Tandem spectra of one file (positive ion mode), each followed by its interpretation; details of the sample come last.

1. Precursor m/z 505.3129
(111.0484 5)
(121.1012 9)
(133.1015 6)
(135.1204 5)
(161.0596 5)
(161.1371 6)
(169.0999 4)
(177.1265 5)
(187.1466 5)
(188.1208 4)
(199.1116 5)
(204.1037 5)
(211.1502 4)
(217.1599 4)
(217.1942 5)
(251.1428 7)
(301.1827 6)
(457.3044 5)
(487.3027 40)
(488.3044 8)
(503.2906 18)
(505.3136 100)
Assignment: Tentative composition C27H46NaO7+. Estimated probability 0.87. It comes off at 5.2 min.
Fragment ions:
- 121.1012 C9H13+
- 133.1015 C10H13+
- 161.0596 C10H9O2+
- 177.1265 C12H17O+
- 199.1116 C14H15O+
- 217.1942 C16H25+
- 251.1428 C18H19O+
- 487.3027 C27H44NaO6+ (H2O lost)
- 505.3136 precursor

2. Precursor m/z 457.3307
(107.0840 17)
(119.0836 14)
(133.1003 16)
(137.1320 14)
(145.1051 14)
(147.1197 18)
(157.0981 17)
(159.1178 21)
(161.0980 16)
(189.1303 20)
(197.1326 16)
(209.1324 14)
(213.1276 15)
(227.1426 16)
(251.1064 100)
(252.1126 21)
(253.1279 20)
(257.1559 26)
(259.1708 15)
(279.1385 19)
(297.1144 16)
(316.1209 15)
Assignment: The ion is C29H45O4+. It comes off at 5.3 min.

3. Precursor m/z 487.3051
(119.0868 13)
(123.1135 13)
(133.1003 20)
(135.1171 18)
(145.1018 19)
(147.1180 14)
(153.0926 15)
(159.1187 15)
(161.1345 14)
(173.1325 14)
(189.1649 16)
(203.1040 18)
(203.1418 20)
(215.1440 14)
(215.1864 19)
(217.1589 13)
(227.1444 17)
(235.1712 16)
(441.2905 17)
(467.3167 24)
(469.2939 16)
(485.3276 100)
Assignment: The ion is C29H43O6+. Some main peaks are unassigned, so the spectrum may be mixed. It comes off at 5.5 min.

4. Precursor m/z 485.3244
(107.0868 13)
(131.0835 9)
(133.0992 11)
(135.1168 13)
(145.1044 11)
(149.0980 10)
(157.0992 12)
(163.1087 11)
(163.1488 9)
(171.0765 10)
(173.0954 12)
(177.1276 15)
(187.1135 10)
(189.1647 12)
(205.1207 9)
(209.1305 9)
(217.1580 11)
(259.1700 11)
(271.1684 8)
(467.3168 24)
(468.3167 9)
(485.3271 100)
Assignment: The ion is C30H45O5+. It comes off at 5.6 min.

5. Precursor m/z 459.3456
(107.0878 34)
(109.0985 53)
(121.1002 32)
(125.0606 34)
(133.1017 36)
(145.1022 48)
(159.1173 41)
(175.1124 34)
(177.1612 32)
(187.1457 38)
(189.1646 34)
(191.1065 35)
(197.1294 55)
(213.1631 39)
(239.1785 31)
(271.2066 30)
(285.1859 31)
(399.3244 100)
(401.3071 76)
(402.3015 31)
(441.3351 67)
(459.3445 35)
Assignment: C29H47O4+; most likely C29H46O4 as [M+H]+. No structure assigned. Likely class: Steroids and steroid derivatives. Estimated probability 0.82. It comes off at 5.6 min.
Fragment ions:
- 121.1002 C9H13+
- 125.0606 C7H9O2+
- 133.1017 C10H13+
- 159.1173 C12H15+
- 175.1124 C12H15O+
- 189.1646 C14H21+
- 191.1065 C12H15O2+
- 213.1631 C16H21+
- 239.1785 C18H23+
- 271.2066 C19H27O+
- 285.1859 C19H25O2+
- 399.3244 C27H43O2+ (C2H4O2 lost)
- 441.3351 C29H45O3+ (H2O lost)
- 459.3445 precursor

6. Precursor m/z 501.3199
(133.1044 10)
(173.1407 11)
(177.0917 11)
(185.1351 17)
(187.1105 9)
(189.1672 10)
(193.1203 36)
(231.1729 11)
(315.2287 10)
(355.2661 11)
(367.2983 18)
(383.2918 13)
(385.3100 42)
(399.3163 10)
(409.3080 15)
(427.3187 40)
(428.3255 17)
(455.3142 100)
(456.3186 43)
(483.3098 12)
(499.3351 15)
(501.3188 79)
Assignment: The ion is C30H45O6+. A better scan would help confirm this. Estimated probability 0.92. It comes off at 5.6 min.
Fragment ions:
- 177.0917 C11H13O2+
- 367.2983 C26H39O+
- 385.3100 C26H41O2+
- 409.3080 C28H41O2+ (C2H4O4 lost)
- 427.3187 C28H43O3+ (C2H2O3 lost)
- 455.3142 C29H43O4+ (CH2O2 lost)
- 483.3098 C30H43O5+ (H2O lost)
- 501.3188 precursor

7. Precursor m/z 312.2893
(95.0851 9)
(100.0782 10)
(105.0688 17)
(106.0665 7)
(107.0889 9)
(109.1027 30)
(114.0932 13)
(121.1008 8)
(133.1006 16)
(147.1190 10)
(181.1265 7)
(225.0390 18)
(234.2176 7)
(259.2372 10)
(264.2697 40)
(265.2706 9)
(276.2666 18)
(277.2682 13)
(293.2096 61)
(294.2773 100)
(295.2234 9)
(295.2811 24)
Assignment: The ion is C19H38NO2+. It comes off at 5.7 min.

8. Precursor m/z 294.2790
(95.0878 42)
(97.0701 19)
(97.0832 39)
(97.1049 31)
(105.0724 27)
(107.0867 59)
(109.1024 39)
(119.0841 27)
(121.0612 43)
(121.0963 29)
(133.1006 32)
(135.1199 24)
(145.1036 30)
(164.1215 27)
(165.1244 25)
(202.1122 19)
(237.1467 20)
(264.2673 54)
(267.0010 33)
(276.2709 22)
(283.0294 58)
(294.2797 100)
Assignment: Tentative composition C19H36NO+. It comes off at 5.7 min.

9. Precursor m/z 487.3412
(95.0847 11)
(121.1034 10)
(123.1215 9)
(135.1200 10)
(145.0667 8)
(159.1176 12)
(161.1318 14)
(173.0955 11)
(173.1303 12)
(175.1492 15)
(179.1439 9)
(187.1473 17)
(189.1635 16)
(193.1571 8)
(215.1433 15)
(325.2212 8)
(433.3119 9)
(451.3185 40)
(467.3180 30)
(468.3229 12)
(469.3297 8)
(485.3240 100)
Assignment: The ion is C30H47O5+. It comes off at 5.7 min.

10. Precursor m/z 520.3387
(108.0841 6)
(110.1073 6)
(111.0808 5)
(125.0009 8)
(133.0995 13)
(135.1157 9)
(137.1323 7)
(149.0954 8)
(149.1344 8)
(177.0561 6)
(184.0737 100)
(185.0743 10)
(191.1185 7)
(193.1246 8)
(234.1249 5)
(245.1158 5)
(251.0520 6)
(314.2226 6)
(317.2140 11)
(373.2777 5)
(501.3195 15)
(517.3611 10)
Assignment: C26H51NO7P+; most likely C26H50NO7P as [M+H]+. No structure assigned. Estimated probability 0.79. It comes off at 5.8 min.
Fragment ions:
- 111.0808 C7H11O+
- 137.1323 C10H17+
- 149.0954 C10H13O+
- 184.0737 C5H15NO4P+
- 234.1249 C10H21NO3P+
- 501.3195 C26H48NO6P+•

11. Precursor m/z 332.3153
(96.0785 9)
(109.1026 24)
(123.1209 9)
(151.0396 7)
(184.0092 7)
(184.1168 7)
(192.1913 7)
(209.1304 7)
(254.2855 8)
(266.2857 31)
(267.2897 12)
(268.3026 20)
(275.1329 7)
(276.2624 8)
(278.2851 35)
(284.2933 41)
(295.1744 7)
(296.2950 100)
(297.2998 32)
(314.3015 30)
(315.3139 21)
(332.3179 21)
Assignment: Tentative composition C19H42NO3+. A better scan would help confirm this. Estimated probability 0.89. It comes off at 5.8 min.
Fragment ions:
- 278.2851 C19H36N+ (3 H2O lost)
- 284.2933 C18H38NO+ (CH4O2 lost)
- 296.2950 C19H38NO+ (2 H2O lost)
- 332.3179 precursor

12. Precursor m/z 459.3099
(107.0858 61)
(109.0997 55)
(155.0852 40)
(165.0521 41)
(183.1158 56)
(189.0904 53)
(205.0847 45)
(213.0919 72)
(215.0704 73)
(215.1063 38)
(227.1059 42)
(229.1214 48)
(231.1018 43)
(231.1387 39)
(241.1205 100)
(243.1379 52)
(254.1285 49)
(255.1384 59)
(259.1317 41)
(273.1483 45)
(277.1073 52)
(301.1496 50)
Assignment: Tentative composition C28H43O5+. Estimated probability 0.84. It comes off at 5.8 min.
Fragment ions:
- 107.0858 C8H11+
- 155.0852 C12H11+
- 183.1158 C14H15+
- 189.0904 C12H13O2+
- 205.0847 C12H13O3+
- 213.0919 C14H13O2+
- 215.0704 C13H11O3+
- 215.1063 C14H15O2+
- 227.1059 C15H15O2+
- 229.1214 C15H17O2+
- 231.1018 C14H15O3+
- 231.1387 C15H19O2+
- 243.1379 C16H19O2+
- 255.1384 C17H19O2+
- 259.1317 C16H19O3+
- 273.1483 C17H21O3+
- 277.1073 C15H17O5+

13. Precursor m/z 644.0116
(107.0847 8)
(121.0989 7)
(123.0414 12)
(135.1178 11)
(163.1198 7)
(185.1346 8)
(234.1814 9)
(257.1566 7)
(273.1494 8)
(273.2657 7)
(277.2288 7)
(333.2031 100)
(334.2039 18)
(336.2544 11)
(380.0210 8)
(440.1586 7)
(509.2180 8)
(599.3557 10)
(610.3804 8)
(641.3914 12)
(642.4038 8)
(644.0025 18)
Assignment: By mass alone: 107.0847 C8H11+. No formula scored well. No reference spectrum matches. It comes off at 5.8 min.

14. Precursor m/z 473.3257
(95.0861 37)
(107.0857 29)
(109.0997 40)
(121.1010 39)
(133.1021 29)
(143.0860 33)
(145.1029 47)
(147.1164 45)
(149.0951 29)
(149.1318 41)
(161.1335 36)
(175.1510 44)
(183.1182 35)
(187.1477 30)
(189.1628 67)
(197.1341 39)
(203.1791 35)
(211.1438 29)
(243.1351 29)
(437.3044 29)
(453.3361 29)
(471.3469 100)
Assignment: The ion is C29H45O5+. It comes off at 5.9 min.

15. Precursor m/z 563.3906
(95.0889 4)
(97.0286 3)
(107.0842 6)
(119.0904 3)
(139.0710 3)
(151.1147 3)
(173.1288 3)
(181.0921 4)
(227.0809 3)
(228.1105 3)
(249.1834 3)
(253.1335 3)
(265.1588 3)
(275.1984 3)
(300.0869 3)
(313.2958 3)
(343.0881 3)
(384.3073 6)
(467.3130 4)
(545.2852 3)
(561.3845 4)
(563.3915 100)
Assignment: The ion is C31H56NaO7+. This ion alone may not settle the call. It comes off at 6.0 min.

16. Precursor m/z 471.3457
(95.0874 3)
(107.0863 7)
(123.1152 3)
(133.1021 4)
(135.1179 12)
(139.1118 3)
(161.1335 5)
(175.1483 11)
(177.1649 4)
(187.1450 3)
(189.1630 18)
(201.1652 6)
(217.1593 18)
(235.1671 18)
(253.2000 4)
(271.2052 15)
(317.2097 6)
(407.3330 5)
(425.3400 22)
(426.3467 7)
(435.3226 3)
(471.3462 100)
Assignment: [M+H]+ of C30H46O4, probably enoxolone, CC1(C(=O)O)CCC2(C)CCC3(C)C(=CC(=O)C4C5(C)CCC(O)C(C)(C)C5CCC43C)C2C1. Estimated probability 0.85. It comes off at 6.1 min.
Fragment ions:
- 107.0863 C8H11+
- 139.1118 C9H15O+
- 175.1483 C13H19+
- 189.1630 C14H21+
- 217.1593 C15H21O+
- 271.2052 C19H27O+
- 317.2097 C20H29O3+
- 425.3400 C29H45O2+ (CH2O2 lost)
- 426.3467 C29H46O2+•
- 471.3462 precursor
Chance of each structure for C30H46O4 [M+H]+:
- enoxolone, CC1(C(=O)O)CCC2(C)CCC3(C)C(=CC(=O)C4C5(C)CCC(O)C(C)(C)C5CCC43C)C2C1 0.85
- something else 0.15

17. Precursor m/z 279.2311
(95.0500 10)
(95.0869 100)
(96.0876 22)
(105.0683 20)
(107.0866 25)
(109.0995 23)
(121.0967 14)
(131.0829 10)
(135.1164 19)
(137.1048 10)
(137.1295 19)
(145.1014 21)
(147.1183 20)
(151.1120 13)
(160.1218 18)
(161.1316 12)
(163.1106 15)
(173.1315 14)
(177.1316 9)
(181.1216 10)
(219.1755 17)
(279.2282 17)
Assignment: The ion is C18H31O2+. A better scan would help confirm this. It comes off at 6.2 min.

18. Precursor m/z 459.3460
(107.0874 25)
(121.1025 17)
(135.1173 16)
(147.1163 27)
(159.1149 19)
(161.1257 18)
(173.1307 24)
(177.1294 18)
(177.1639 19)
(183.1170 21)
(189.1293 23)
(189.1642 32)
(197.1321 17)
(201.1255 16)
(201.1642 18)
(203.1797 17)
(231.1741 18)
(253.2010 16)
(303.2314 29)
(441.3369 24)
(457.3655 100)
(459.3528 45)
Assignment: Tentative composition C29H47O4+. It comes off at 6.3 min.

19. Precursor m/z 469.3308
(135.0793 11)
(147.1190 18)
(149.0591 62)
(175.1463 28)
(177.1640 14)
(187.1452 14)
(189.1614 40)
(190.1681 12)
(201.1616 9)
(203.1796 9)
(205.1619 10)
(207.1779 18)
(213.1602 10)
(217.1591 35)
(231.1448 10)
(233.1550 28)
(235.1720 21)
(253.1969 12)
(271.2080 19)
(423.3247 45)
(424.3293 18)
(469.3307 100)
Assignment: The ion is C30H45O4+. A better scan would help confirm this. It comes off at 6.5 min.

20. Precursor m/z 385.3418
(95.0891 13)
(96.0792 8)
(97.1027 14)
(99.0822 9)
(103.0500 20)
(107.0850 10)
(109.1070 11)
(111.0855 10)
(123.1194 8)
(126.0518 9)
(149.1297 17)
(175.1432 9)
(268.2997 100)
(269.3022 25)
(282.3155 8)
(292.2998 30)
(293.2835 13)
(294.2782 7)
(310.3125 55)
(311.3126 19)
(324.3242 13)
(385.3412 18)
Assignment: Tentative composition C22H45N2O3+. A better scan would help confirm this. Estimated probability 0.82. It comes off at 6.6 min.
Fragment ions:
- 103.0500 C3H7N2O2+
- 107.0850 C8H11+
- 175.1432 C8H19N2O2+
- 268.2997 C18H38N+
- 282.3155 C19H40N+
- 292.2998 C20H38N+ (C2H7NO3 lost)
- 293.2835 C20H37O+ (C2H8N2O2 lost)
- 294.2782 C19H36NO+ (C3H9NO2 lost)
- 324.3242 C21H42NO+ (CH3NO2 lost)
- 385.3412 precursor

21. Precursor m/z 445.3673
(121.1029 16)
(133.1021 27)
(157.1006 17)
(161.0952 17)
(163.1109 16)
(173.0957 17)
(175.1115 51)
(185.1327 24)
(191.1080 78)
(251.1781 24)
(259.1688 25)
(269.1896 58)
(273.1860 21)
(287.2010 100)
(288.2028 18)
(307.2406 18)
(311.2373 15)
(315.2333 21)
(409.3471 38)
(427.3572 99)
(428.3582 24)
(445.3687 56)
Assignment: C29H49O3+; most likely C29H48O3 as [M+H]+. No structure assigned. Estimated probability 0.83. It comes off at 6.6 min.
Fragment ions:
- 157.1006 C12H13+
- 161.0952 C11H13O+
- 163.1109 C11H15O+
- 173.0957 C12H13O+
- 175.1115 C12H15O+
- 185.1327 C14H17+
- 259.1688 C17H23O2+
- 273.1860 C18H25O2+
- 287.2010 C19H27O2+
- 409.3471 C29H45O+ (2 H2O lost)
- 427.3572 C29H47O2+ (H2O lost)
- 445.3687 precursor

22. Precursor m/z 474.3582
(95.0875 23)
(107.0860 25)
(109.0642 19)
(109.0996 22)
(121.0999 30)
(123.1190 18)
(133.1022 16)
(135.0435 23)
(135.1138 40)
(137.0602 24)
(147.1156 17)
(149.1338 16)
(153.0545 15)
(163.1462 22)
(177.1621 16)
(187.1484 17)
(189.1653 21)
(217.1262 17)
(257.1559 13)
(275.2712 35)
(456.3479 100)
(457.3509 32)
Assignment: Tentative composition C29H48NO4+. A better scan would help confirm this. It comes off at 6.6 min.

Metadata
Organism: Atta texana
Instrument: maXis
Setting: fungus garden layer C
Extract: dichloromethane-methanol (2:1)
Material: fungus garden
Method: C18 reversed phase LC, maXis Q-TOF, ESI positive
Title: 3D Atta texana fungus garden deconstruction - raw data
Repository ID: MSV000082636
